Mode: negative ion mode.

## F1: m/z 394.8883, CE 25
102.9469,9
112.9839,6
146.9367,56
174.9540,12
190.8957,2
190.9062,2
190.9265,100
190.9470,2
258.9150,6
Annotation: Likely inorganic or metal-containing ion. Estimated probability 0.80. Eluted at 20.9 min.

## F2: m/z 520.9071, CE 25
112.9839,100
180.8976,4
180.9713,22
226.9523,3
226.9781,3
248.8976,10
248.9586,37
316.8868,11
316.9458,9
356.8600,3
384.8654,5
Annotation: Likely inorganic or metal-containing ion. Estimated probability 0.80. Eluted at 20.9 min.

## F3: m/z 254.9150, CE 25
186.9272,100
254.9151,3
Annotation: Likely inorganic or metal-containing ion. A better scan would help confirm this. Estimated probability 0.78. Eluted at 21.0 min.

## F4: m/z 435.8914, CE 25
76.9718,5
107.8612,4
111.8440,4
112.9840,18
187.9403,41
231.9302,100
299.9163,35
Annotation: Likely inorganic or metal-containing ion. Estimated probability 0.80. Eluted at 20.9 min.

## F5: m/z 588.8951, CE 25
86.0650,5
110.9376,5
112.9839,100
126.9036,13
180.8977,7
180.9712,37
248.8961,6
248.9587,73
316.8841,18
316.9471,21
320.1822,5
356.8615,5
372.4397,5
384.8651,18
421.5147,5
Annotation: Likely inorganic or metal-containing ion. Estimated probability 0.80. Eluted at 20.9 min.

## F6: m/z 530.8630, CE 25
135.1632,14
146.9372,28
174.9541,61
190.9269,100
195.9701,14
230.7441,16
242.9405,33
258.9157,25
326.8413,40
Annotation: Likely inorganic or metal-containing ion. Estimated probability 0.80. Eluted at 21.0 min.

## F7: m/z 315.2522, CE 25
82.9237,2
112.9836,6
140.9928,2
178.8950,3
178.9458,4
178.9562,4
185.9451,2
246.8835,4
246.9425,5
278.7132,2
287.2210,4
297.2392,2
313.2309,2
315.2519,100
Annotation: Ion formula probably C18H35O4-. Another ion of the same compound would help confirm this. Eluted at 20.9 min.

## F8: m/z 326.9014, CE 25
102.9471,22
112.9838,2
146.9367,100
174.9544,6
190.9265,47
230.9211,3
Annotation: Likely inorganic or metal-containing ion. Estimated probability 0.80. Eluted at 20.9 min.

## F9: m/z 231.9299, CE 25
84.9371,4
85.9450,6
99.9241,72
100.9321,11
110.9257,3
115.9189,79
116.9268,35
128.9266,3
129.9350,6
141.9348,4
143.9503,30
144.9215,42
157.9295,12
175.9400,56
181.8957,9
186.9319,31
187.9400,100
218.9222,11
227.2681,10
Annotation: Likely inorganic or metal-containing ion. Estimated probability 0.80. Eluted at 21.0 min.

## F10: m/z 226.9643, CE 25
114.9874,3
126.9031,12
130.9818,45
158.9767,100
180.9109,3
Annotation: Likely inorganic or metal-containing ion. Estimated probability 0.80. The spectrum may be mixed. Eluted at 20.9 min.

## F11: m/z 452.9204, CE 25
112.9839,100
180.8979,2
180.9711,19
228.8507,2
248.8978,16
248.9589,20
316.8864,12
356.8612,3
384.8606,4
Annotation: Likely inorganic or metal-containing ion. Estimated probability 0.80. Eluted at 21.0 min.

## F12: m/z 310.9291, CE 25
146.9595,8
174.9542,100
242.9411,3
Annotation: Likely inorganic or metal-containing ion. Estimated probability 0.80. Eluted at 20.9 min.

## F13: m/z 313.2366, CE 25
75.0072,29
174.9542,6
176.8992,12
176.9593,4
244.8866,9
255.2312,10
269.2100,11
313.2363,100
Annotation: Ion formula probably C18H33O4-. Estimated probability 0.58. Eluted at 20.9 min.
Peak formulas, by exact mass: 313.2363 C18H33O4- (precursor); 269.2100 C16H29O3- loss of C2H4O; 255.2312 C16H31O2- loss of C2H2O2; 75.0072 C2H3O3-

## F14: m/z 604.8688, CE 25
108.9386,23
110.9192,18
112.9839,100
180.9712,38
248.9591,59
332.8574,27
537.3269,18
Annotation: Likely inorganic or metal-containing ion. Estimated probability 0.80. Eluted at 20.9 min.

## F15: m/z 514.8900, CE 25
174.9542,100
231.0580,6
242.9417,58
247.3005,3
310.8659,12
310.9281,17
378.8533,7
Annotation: Likely inorganic or metal-containing ion. Estimated probability 0.80. Eluted at 20.9 min.

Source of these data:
Instrument: Thermo Q Exactive Plus Orbitrap
Method: negative mode, reversed phase C18
Run type: pooled QC
Run details: chromatography: Reversed phase; ACQUITY UPLC CSH C18 (100 x 2.1mm,1.7um); material: Liver
Dataset: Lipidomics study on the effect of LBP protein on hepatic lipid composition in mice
